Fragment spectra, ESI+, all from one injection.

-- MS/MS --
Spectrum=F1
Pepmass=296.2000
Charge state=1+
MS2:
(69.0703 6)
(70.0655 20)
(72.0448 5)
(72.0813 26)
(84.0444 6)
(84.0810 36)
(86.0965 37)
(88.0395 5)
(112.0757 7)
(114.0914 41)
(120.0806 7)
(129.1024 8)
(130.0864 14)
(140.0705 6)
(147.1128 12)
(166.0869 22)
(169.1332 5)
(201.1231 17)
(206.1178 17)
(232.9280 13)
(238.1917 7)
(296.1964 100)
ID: Low-mass fragments fit 147.1128 C6H15N2O2+, 120.0806 C8H10N+, 88.0395 C3H6NO2+, 86.0965 C5H12N+, 84.0810 C5H10N+, 84.0444 C4H6NO+, 72.0813 C4H10N+, 72.0448 C3H6NO+, 70.0655 C4H8N+, 69.0703 C5H9+. Candidate ion formulas, none certain: C20H26NO+ (score 0.24, explains 51%). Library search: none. RT 71 s.

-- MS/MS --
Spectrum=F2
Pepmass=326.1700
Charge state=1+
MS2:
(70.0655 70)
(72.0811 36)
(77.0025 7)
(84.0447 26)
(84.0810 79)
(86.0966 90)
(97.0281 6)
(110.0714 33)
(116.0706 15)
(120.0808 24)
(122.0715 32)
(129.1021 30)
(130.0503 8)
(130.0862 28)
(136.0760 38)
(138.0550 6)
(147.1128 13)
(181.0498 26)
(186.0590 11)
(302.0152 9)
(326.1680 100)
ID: Low-mass fragments fit 147.1128 C6H15N2O2+, 136.0760 C8H10NO+, 130.0503 C5H8NO3+, 120.0808 C8H10N+, 116.0706 C5H10NO2+, 86.0966 C5H12N+, 84.0810 C5H10N+, 84.0447 C4H6NO+, 72.0811 C4H10N+, 70.0655 C4H8N+. Candidate ion formulas, none certain: C15H24N3O5+ (score 0.11, explains 94%). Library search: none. RT 41 s.

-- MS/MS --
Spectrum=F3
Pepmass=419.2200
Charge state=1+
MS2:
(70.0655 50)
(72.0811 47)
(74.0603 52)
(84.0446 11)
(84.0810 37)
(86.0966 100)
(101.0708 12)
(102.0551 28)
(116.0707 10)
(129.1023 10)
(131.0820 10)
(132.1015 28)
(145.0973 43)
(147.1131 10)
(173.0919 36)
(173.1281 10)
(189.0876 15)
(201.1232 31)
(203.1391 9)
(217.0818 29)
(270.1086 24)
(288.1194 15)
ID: Low-mass fragments fit 173.0919 C7H13N2O3+, 147.1131 C6H15N2O2+, 145.0973 C6H13N2O2+, 116.0707 C5H10NO2+, 102.0551 C4H8NO2+, 101.0708 C4H9N2O+, 86.0966 C5H12N+, 84.0810 C5H10N+, 84.0446 C4H6NO+, 74.0603 C3H8NO+, 72.0811 C4H10N+, 70.0655 C4H8N+. Candidate ion formulas, none certain: C19H35N2O6S+ (score 0.20, explains 100%). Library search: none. RT 87 s.

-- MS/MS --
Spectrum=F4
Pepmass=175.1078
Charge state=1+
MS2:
(60.0561 20)
(70.0655 34) C4H8N+ (loss of C3H7NO3)
(72.0811 100) C4H10N+ (loss of C3H5NO3)
(84.0809 18) C5H10N+ (loss of C2H5NO3)
(86.0602 7) C4H8NO+ (loss of C3H7NO2)
(87.0442 6) C4H7O2+ (loss of C3H8N2O)
(98.0601 8) C5H8NO+ (loss of C2H7NO2)
(102.0551 9) C4H8NO2+ (loss of C3H7NO)
(113.0710 7) C5H9N2O+ (loss of C2H6O2)
(115.0867 11) C5H11N2O+ (loss of C2H4O2)
(116.0707 28) C5H10NO2+ (loss of C2H5NO)
(118.0863 76) C5H12NO2+ (loss of C2H3NO)
(120.0808 24)
(125.0026 12)
(128.0708 7) C6H10NO2+ (loss of CH5NO)
(129.1022 90) C6H13N2O+ (loss of CH2O2)
(130.0863 12) C6H12NO2+ (loss of CH3NO)
(130.0974 5)
(130.1227 85)
(157.0974 7) C7H13N2O2+ (loss of H2O)
(158.0813 9) C7H12NO3+ (loss of NH3)
(159.0765 11) C6H11N2O3+ (loss of CH4)
ID: Likely Gly-Val, CC(C)C(NC(=O)CN)C(=O)O or a close isomer (C7H14N2O3, [M+H]+). Confidence 0.84. RT 25 s.
Candidates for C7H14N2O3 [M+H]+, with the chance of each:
Gly-Val, CC(C)C(NC(=O)CN)C(=O)O (84%)
other (16%)

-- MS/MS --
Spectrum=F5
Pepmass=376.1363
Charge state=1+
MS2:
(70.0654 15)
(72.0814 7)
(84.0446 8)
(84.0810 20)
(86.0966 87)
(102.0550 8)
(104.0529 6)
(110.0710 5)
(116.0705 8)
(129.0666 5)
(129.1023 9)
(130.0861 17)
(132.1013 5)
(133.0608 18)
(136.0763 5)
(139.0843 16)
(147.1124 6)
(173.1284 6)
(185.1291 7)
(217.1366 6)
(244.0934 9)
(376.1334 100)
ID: Precursor loses C5H8O4 to 244.0934. Low-mass fragments fit 147.1124 C6H15N2O2+, 136.0763 C8H10NO+, 116.0705 C5H10NO2+, 110.0710 C5H8N3+, 102.0550 C4H8NO2+, 86.0966 C5H12N+, 84.0810 C5H10N+, 84.0446 C4H6NO+, 72.0814 C4H10N+, 70.0654 C4H8N+. Candidate ion formulas, none certain: C15H18N7O5+ (score 0.15, explains 87%). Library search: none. RT 48 s.

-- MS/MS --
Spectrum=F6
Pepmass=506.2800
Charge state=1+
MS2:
(70.0655 27) C4H8N+
(72.0810 16) C4H10N+
(74.0604 17) C3H8NO+
(84.0446 6) C4H6NO+
(84.0809 16) C5H10N+
(86.0966 100) C5H12N+
(87.0999 5)
(102.0551 5) C4H8NO2+
(116.0706 5) C5H10NO2+
(120.0808 9) C8H10N+
(129.1022 9) C6H13N2O+
(130.0867 20) C6H12NO2+
(175.1080 19) C7H15N2O3+
(185.0920 35) C8H13N2O3+
(187.1072 5) C8H15N2O3+
(187.1440 14) C9H19N2O2+
(191.1025 16) C7H15N2O4+
(203.1035 13) C8H15N2O4+
(215.1394 26) C10H19N2O3+
(298.1753 28) C14H24N3O4+
(300.0943 9)
(304.1855 5) C13H26N3O5+
ID: Best ion formula, uncertain: C21H40N5O9+. Confidence 0.65. RT 102 s.
Candidates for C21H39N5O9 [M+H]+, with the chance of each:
CC(C)CC(NC(=O)C(NC(=O)C(N)C(C)O)C(C)O)C(=O)NC(C(=O)NC(C)C(=O)O)C(C)O (in silico) (11%)
other (89%)

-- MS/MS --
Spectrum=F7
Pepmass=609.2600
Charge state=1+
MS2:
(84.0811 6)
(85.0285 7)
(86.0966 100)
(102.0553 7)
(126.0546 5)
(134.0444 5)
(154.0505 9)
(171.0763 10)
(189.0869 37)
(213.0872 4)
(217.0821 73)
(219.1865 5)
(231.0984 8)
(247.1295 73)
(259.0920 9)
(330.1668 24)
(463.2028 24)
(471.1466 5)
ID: Precursor loses C6H10O4 to 463.2028. Low-mass fragments fit 171.0763 C7H11N2O3+, 154.0505 C7H8NO3+, 102.0553 C4H8NO2+, 86.0966 C5H12N+, 85.0285 C4H5O2+, 84.0811 C5H10N+. Candidate ion formulas, none certain: C36H37N2O7+ (score 0.10, explains 100%). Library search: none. RT 41 s.

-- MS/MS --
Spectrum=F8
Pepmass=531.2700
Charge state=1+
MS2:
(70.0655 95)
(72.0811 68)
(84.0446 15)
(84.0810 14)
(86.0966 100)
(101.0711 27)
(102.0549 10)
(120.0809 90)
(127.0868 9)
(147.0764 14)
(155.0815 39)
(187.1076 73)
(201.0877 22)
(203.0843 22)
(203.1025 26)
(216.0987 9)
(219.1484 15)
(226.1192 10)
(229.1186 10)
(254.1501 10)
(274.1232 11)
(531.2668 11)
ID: Low-mass fragments fit 147.0764 C5H11N2O3+, 127.0868 C6H11N2O+, 120.0809 C8H10N+, 102.0549 C4H8NO2+, 101.0711 C4H9N2O+, 86.0966 C5H12N+, 84.0810 C5H10N+, 84.0446 C4H6NO+, 72.0811 C4H10N+, 70.0655 C4H8N+. Candidate ion formulas, none certain: C28H39N2O8+ (score 0.33, explains 96%). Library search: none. RT 96 s.

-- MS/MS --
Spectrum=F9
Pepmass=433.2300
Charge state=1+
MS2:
(70.0654 42) C4H8N+
(72.0811 100) C4H10N+
(74.0603 36) C3H8NO+
(84.0447 20) C4H6NO+
(84.0809 29) C5H10N+
(86.0966 100) C5H12N+
(101.0706 12) C4H9N2O+
(102.0549 22) C4H8NO2+
(110.0714 10) C5H8N3+
(116.0706 9) C5H10NO2+
(122.0710 49) C6H8N3+
(132.1018 15) C6H14NO2+
(136.0756 21) C8H10NO+
(155.0813 9) C7H11N2O2+
(171.0765 16) C7H11N2O3+
(173.0924 20) C7H13N2O3+
(187.1442 21) C9H19N2O2+
(201.0874 22) C8H13N2O4+
(215.1393 17) C10H19N2O3+
(217.0813 18) C8H13N2O5+
(217.1544 8) C10H21N2O3+
(233.1501 21) C10H21N2O4+
ID: Best ion formula, uncertain: C18H33N4O8+. Confidence 0.72. RT 96 s.

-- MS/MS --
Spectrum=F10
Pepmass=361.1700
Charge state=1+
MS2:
(70.0654 11) C4H8N+
(72.0811 23) C4H10N+
(84.0446 4)
(84.0809 17) C5H10N+
(86.0966 100) C5H12N+
(87.0553 4) C3H7N2O+
(87.0999 8)
(88.0393 5) C3H6NO2+
(102.0551 4) C4H8NO2+
(116.0706 4) C5H10NO2+
(129.1017 3)
(130.0863 4)
(148.0608 3)
(185.0558 3)
(185.1650 19) C10H21N2O+ (loss of C4H4N2O6)
(186.1685 3)
(202.0815 7) C7H12N3O4+ (loss of C7H13NO3)
(212.0661 4)
(213.1605 9) C11H21N2O2+ (loss of C3H4N2O5)
(215.1394 10) C10H19N2O3+ (loss of C4H6N2O4)
(230.0775 12) C8H12N3O5+ (loss of C6H13NO2)
(247.1292 5) C10H19N2O5+ (loss of C4H6N2O2)
ID: Likely formula C14H24N4O7 ([M+H]+, ion C14H25N4O7+). Confidence 0.98. RT 46 s.
Candidates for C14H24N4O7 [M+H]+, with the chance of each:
Asn-Asp-Ile, CCC(C)C(NC(=O)C(CC(=O)O)NC(=O)C(N)CC(N)=O)C(=O)O (10%)
other (90%)

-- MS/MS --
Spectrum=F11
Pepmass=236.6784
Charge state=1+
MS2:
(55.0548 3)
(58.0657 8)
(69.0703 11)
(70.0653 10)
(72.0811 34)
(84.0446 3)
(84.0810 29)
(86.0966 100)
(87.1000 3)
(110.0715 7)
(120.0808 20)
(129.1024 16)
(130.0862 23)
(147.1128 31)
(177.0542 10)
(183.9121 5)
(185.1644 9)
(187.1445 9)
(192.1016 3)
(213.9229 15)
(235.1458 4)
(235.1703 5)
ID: No confident formula. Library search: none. RT 98 s.

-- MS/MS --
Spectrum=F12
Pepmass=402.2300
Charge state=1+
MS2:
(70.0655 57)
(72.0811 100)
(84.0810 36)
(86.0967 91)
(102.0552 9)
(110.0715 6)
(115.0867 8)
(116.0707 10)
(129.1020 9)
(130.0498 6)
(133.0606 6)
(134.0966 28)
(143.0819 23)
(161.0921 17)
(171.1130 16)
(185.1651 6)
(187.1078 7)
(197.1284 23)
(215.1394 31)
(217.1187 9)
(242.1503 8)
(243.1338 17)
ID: Low-mass fragments fit 161.0921 C6H13N2O3+, 134.0966 C9H12N+, 130.0498 C5H8NO3+, 116.0707 C5H10NO2+, 115.0867 C5H11N2O+, 102.0552 C4H8NO2+, 86.0967 C5H12N+, 84.0810 C5H10N+, 72.0811 C4H10N+, 70.0655 C4H8N+. No confident formula. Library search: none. RT 41 s.

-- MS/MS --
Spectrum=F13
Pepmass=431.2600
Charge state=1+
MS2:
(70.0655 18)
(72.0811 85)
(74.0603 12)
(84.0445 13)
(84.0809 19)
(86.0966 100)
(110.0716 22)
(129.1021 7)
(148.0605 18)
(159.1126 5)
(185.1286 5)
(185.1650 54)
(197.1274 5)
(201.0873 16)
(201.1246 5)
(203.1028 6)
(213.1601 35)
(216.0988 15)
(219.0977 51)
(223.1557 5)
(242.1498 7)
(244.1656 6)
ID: Low-mass fragments fit 86.0966 C5H12N+, 84.0809 C5H10N+, 84.0445 C4H6NO+, 74.0603 C3H8NO+, 72.0811 C4H10N+, 70.0655 C4H8N+. No confident formula. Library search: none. RT 85 s.

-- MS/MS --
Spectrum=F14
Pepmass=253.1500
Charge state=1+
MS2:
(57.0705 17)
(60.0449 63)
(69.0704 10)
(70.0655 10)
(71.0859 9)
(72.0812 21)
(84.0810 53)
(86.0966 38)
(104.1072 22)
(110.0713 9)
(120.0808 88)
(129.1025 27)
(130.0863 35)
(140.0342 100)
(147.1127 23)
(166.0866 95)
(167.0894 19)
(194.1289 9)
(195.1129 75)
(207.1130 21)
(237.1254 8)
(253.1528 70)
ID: Low-mass fragments fit 147.1127 C6H15N2O2+, 120.0808 C8H10N+, 110.0713 C5H8N3+, 86.0966 C5H12N+, 84.0810 C5H10N+, 72.0812 C4H10N+, 70.0655 C4H8N+, 60.0449 C2H6NO+. No confident formula. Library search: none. RT 62 s.

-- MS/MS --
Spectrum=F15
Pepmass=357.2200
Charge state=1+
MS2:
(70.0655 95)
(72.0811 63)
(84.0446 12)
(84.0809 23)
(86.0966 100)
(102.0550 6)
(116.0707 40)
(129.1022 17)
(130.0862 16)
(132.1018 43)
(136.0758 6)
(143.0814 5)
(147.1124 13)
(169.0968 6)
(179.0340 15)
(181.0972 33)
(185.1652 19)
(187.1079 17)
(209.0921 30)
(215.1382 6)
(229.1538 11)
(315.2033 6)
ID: Candidate ion formulas, none certain: C18H33N2O3S+ (score 0.56, explains 94%). If right, neutral C18H32N2O3S, [M+H]+. Assuming C18H33N2O3S+: fragments: 229.1538 C11H21N2O3+, 215.1382 C10H19N2O3+, 209.0921 C10H13N2O3+, 187.1079 C8H15N2O3+, 185.1652 C10H21N2O+, 181.0972 C9H13N2O2+, 169.0968 C8H13N2O2+, 147.1124 C6H15N2O2+, 143.0814 C6H11N2O2+, 136.0758 C8H10NO+, 132.1018 C6H14NO2+, 130.0862 C6H12NO2+, 129.1022 C6H13N2O+, 116.0707 C5H10NO2+, 102.0550 C4H8NO2+, 86.0966 C5H12N+, 84.0809 C5H10N+, 84.0446 C4H6NO+, 72.0811 C4H10N+, 70.0655 C4H8N+. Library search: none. RT 89 s.

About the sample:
Source: Mus musculus
Mass spectrometer: Q Exactive
Preparation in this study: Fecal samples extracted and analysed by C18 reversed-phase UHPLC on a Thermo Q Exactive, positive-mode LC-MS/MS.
Method: C18 RP UHPLC, Q Exactive, positive mode
Time: day 2 of sleep disruption
Latitude and longitude as deposited: 42.06 N, 87.67 W
Medium: regular chow diet
Treatment: sleep disruption
Material: feces
Strain: C57BL/6N
Data set: ONR MouseStudy
Repository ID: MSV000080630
